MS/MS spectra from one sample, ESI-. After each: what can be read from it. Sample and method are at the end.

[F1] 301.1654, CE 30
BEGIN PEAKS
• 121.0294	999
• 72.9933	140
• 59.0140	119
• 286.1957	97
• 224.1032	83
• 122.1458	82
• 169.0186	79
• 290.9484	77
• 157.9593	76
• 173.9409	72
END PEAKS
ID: Tentative composition C15H25O6-. A better scan would help confirm this. Estimated probability 0.79. The spectrum may be mixed. RT = 1301 s.
Fragment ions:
- 121.0294 C7H5O2- (C8H20O4 lost)
- 72.9933 C2HO3-
- 59.0140 C2H3O2-

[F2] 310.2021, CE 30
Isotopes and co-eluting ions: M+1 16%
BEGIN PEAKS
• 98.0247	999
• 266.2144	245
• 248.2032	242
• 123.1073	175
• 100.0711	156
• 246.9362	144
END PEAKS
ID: The ion is C17H28NO4-. A better scan would help confirm this. Estimated probability 0.92. RT = 1303 s.
Fragment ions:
- 98.0247 C4H4NO2-

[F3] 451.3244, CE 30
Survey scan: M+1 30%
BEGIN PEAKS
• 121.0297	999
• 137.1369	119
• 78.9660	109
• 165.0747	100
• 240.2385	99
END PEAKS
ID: Tentative formulas, best first: C27H47O3S- (57% of fragment height). The first would be C27H48O3S as [M-H]-. If C27H47O3S-: fragments: 165.0747 C10H13S-, 121.0297 C7H5O2-. RT = 1304 s

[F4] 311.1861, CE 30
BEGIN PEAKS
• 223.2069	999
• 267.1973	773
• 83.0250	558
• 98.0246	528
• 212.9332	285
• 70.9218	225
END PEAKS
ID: Ion C17H27O5-, likely [M-H]- of C17H28O5; structure open. A better scan would help confirm this. Estimated probability 0.70. The spectrum may be mixed. RT = 1304 s.
Ranked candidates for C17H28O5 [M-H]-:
- COC(C)(C)CCCC(C)CC=C(C(=O)O)C(C)=CC(=O)O (0.39)
- 5-oxo-2-(1-oxododecan-2-yl)oxolane-2-carboxylic acid, CCCCCCCCCCC(C=O)C1(C(=O)O)CCC(=O)O1 (0.12)
- not listed (0.49)
Fragment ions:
- 267.1973 C16H27O3- (CO2 lost)
- 223.2069 C15H27O- (C2O4 lost)

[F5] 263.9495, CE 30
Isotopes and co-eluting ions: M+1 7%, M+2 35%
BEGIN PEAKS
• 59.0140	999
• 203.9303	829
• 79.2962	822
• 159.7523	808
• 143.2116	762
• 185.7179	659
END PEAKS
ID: Reads as inorganic or metal-containing ion. A better scan would help confirm this. Estimated probability 0.78. RT = 1305 s

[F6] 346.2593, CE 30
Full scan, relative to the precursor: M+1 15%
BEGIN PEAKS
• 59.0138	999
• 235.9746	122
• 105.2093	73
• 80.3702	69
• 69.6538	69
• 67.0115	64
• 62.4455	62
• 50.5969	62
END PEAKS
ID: The ion is C18H36NO5-. Estimated probability 0.96. RT = 1305 s.
Fragment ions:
- 59.0138 C2H3O2-

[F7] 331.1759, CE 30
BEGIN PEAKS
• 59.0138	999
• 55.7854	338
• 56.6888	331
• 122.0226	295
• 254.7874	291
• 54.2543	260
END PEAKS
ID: Tentative composition C16H27O7-. Estimated probability 0.85. The spectrum may be mixed. RT = 1305 s.
Fragment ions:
- 59.0138 C2H3O2-

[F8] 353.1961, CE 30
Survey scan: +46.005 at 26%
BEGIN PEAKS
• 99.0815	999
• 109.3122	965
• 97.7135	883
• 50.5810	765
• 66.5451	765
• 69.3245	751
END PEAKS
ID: Tentative composition C19H29O6-. A better scan would help confirm this. Much of the strong signal is not assigned to this ion. RT = 1305 s

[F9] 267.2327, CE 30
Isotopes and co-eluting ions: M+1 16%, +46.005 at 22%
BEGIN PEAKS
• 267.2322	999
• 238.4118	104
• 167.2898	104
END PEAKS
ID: Tentative composition C17H31O2-. A better scan would help confirm this. RT = 1306 s

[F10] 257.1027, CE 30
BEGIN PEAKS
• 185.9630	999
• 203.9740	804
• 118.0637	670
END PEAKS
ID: Tentative composition C12H17O6-. The spectrum may be mixed. RT = 1306 s

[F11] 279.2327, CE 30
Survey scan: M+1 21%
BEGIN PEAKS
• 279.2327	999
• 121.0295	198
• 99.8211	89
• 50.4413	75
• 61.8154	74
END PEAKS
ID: The ion is C18H31O2-. A better scan would help confirm this. RT = 1307 s

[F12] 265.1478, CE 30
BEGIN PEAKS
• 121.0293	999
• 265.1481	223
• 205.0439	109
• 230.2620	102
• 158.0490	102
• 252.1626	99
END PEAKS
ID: Tentative formulas, best first: C12H25O4S- (44% of fragment height). The spectrum may be mixed. RT = 1307 s

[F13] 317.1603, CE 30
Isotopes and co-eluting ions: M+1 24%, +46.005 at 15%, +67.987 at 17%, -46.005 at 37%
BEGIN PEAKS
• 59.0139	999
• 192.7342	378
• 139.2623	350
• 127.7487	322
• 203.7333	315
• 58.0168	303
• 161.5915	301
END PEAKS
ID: Tentative composition C15H25O7-. A better scan would help confirm this. Much of the strong signal is not assigned to this ion. RT = 1308 s

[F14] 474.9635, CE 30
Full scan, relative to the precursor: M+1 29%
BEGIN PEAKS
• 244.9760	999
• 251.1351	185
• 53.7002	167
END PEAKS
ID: Reads as inorganic or metal-containing ion. A better scan would help confirm this. Estimated probability 0.78. RT = 1308 s

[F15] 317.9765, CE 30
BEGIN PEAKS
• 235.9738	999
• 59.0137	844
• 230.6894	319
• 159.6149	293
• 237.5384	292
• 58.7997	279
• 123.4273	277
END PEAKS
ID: Probably not a sample metabolite as such: salt cluster ion, C6H11NO8PNaK-. Estimated probability 0.95. The spectrum may be mixed. RT = 1308 s

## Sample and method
Sample origin: Caenorhabditis elegans
Instrument: Thermo Orbitrap ID-X Tribrid
Genotype: osm-8(dr170) mutant
Method: negative mode lipidomics, C18
Medium: NGM plates with OP50, 51 mM NaCl
Material: whole worms (day 1 adults)
Time: day 1 adult
This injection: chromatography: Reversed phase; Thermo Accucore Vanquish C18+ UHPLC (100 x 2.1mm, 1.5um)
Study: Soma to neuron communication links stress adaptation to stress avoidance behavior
